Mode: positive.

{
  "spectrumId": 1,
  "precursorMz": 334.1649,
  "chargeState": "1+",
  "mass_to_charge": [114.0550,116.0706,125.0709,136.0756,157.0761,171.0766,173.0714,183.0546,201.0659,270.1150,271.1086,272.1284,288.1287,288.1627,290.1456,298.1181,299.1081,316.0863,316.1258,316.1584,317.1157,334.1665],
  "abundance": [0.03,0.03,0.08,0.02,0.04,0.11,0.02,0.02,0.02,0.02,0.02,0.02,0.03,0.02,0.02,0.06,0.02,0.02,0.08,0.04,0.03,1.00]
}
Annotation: By mass alone: 171.0766 C7H11N2O3+, 157.0761 C10H9N2+, 136.0756 C8H10NO+, 125.0709 C6H9N2O+, 116.0706 C5H10NO2+, 114.0550 C5H8NO2+. Retention 157 s.

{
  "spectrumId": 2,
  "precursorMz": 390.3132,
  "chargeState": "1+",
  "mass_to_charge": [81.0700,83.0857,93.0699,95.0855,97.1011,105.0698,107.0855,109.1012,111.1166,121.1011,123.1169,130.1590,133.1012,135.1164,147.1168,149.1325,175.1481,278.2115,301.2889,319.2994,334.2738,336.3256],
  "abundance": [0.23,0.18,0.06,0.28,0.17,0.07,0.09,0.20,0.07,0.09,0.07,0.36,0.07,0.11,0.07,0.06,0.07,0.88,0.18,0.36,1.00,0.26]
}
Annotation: By mass alone: 149.1325 C11H17+, 147.1168 C11H15+, 135.1164 C10H15+, 130.1590 C8H20N+, 123.1169 C9H15+, 111.1166 C8H15+, 109.1012 C8H13+, 107.0855 C8H11+, 105.0698 C8H9+, 97.1011 C7H13+, 95.0855 C7H11+, 93.0699 C7H9+, 83.0857 C6H11+, 81.0700 C6H9+. Retention 667 s.

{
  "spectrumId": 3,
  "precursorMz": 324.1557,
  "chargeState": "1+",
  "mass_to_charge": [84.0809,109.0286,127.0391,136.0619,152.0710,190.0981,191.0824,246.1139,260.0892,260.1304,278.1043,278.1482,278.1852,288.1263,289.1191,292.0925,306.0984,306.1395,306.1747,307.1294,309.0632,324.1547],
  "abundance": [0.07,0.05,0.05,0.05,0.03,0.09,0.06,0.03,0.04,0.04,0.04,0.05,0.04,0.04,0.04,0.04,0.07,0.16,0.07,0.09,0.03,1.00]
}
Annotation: Tentative composition C15H22N3O5+. Retention 181 s.

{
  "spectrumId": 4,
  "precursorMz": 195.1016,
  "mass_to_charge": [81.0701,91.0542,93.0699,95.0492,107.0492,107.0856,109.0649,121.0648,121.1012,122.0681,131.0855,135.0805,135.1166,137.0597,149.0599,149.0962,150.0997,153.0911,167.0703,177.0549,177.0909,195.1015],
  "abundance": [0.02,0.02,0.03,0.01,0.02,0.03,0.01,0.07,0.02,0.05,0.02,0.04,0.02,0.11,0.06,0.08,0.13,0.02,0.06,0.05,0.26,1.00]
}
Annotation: C11H15O3+; most likely C11H14O3 as [M+H]+. No structure assigned. Estimated probability 0.88. Retention 260 s.
Peaks: 81.0701 C6H9+ | 91.0542 C7H7+ | 93.0699 C7H9+ | 95.0492 C6H7O+ | 107.0492 C7H7O+ loss of C4H8O2 | 107.0856 C8H11+ loss of C3H4O3 | 109.0649 C7H9O+ loss of C4H6O2 | 121.0648 C8H9O+ loss of C3H6O2 | 131.0855 C10H11+ loss of CH2O2 + H2O | 135.0805 C9H11O+ loss of C2H4O2 | 137.0597 C8H9O2+ loss of C3H6O | 149.0599 C9H9O2+ loss of C2H6O | 149.0962 C10H13O+ loss of CH2O2 | 153.0911 C9H13O2+ loss of C2H2O | 167.0703 C9H11O3+ loss of C2H4 | 177.0909 C11H13O2+ loss of H2O | 195.1015 precursor
Candidates for C11H14O3 [M+H]+, with the chance of each: 0.13 Dehydrololiolide, (R)-, CC1(C)CC(=O)CC2(C)OC(=O)C=C12 | 0.87 not listed

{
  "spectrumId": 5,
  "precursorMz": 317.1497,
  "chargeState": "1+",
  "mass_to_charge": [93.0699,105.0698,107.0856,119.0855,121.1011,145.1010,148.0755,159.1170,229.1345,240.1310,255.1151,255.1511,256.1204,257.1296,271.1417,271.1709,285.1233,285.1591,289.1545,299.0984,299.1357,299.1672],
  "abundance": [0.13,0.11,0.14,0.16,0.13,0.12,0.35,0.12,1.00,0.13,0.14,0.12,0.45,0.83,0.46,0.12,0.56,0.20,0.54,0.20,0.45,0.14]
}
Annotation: Mass differences fit CO to 289.1545, CH4O to 285.1233. By mass alone: 159.1170 C12H15+, 145.1010 C11H13+, 119.0855 C9H11+, 107.0856 C8H11+, 105.0698 C8H9+, 93.0699 C7H9+. Retention 360 s.

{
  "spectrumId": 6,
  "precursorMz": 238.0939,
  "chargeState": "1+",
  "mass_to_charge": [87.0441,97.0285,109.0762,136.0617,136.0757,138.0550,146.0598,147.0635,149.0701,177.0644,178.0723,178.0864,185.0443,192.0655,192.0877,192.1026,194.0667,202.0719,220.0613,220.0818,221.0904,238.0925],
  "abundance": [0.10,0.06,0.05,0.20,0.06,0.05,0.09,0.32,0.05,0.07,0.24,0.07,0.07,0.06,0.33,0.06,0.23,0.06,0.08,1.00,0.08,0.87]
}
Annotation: Mass differences fit CH2O2 to 192.0877, C2H4O2 to 178.0723. By mass alone: 136.0757 C8H10NO+, 136.0617 C5H6N5+, 87.0441 C4H7O2+. Retention 56 s.

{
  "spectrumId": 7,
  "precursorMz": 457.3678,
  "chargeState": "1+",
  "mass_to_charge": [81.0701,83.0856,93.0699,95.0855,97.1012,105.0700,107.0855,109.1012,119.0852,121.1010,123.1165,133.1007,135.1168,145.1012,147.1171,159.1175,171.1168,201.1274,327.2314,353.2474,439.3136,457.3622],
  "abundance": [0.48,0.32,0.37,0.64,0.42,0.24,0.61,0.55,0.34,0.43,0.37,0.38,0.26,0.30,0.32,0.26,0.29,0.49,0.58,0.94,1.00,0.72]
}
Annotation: By mass alone: 171.1168 C13H15+, 147.1171 C11H15+, 145.1012 C11H13+, 135.1168 C10H15+, 123.1165 C9H15+, 119.0852 C9H11+, 109.1012 C8H13+, 107.0855 C8H11+, 105.0700 C8H9+, 97.1012 C7H13+, 95.0855 C7H11+, 93.0699 C7H9+, 83.0856 C6H11+, 81.0701 C6H9+. Retention 671 s.

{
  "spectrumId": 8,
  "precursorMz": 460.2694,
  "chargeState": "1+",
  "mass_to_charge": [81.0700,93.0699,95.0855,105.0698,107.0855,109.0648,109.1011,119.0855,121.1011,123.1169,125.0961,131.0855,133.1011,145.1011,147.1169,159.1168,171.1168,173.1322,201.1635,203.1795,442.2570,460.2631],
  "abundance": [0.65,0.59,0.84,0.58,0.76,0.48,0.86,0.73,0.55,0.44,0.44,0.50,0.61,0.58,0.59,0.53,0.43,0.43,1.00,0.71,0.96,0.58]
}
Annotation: C26H38NO6+; most likely C26H37NO6 as [M+H]+. No structure assigned. Estimated probability 0.78. Retention 650 s.
Peaks: 81.0700 C6H9+ | 93.0699 C7H9+ | 95.0855 C7H11+ | 105.0698 C8H9+ | 107.0855 C8H11+ | 109.0648 C7H9O+ | 109.1011 C8H13+ | 119.0855 C9H11+ | 123.1169 C9H15+ | 125.0961 C8H13O+ | 131.0855 C10H11+ | 145.1011 C11H13+ | 147.1169 C11H15+ | 159.1168 C12H15+ | 171.1168 C13H15+ | 173.1322 C13H17+ | 201.1635 C15H21+ | 203.1795 C15H23+
Candidates for C26H37NO6 [M+H]+, with the chance of each: 0.10 CC=C(C)C1C=CC2CC(C)CC(C)C2C1C(O)=C1C(=O)NC(CC(C)(O)C(=O)OC)C1=O | 0.90 not listed

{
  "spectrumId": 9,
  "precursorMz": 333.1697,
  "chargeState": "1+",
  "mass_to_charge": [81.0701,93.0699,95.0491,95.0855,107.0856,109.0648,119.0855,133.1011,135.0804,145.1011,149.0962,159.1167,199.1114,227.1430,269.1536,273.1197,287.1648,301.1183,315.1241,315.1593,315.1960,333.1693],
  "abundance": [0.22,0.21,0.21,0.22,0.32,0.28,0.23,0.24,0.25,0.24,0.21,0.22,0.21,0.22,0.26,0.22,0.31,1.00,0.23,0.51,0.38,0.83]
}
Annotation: Ion formula C19H25O5+; adduct and structure open. Estimated probability 0.99. Retention 394 s.
Peaks: 81.0701 C6H9+ | 93.0699 C7H9+ | 95.0491 C6H7O+ | 95.0855 C7H11+ | 107.0856 C8H11+ | 109.0648 C7H9O+ | 119.0855 C9H11+ | 135.0804 C9H11O+ | 145.1011 C11H13+ | 149.0962 C10H13O+ | 159.1167 C12H15+ | 199.1114 C14H15O+ | 227.1430 C16H19O+ | 269.1536 C18H21O2+ loss of CH2O2 + H2O | 287.1648 C18H23O3+ loss of CH2O2 | 315.1593 C19H23O4+ loss of H2O | 333.1693 precursor

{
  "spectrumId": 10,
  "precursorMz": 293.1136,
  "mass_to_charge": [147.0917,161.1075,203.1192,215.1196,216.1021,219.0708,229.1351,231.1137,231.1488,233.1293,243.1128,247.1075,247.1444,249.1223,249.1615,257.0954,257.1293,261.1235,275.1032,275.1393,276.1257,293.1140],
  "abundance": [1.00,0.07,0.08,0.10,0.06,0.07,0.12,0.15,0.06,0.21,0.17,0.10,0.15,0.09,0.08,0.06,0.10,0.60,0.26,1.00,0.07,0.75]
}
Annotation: C14H17N2O5+; most likely C14H16N2O5 as [M+H]+. No structure assigned. Retention 204 s.

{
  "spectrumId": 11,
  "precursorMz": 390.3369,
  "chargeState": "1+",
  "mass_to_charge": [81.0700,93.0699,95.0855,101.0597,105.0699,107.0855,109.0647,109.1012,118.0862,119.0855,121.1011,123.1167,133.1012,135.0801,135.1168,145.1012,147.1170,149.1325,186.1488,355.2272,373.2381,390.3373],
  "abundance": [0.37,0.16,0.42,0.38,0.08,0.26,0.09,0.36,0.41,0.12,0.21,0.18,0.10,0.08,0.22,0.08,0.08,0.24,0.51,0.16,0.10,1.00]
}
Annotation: C25H44NO2+; most likely C25H43NO2 as [M+H]+. No structure assigned. Estimated probability 0.89. Retention 604 s.
Peaks: 81.0700 C6H9+ | 93.0699 C7H9+ | 95.0855 C7H11+ | 101.0597 C5H9O2+ | 105.0699 C8H9+ | 107.0855 C8H11+ | 109.0647 C7H9O+ | 109.1012 C8H13+ | 118.0862 C5H12NO2+ | 119.0855 C9H11+ | 123.1167 C9H15+ | 135.0801 C9H11O+ | 135.1168 C10H15+ | 145.1012 C11H13+ | 147.1170 C11H15+ | 149.1325 C11H17+ | 186.1488 C10H20NO2+ | 390.3373 precursor

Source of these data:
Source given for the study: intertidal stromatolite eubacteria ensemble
Instrument: Q Exactive
Sample: method: C18 reverse phase, positive ESI, Q Exactive; material: pool water (dissolved organic matter); site: S8; setting: stromatolite barrage pool
Dataset: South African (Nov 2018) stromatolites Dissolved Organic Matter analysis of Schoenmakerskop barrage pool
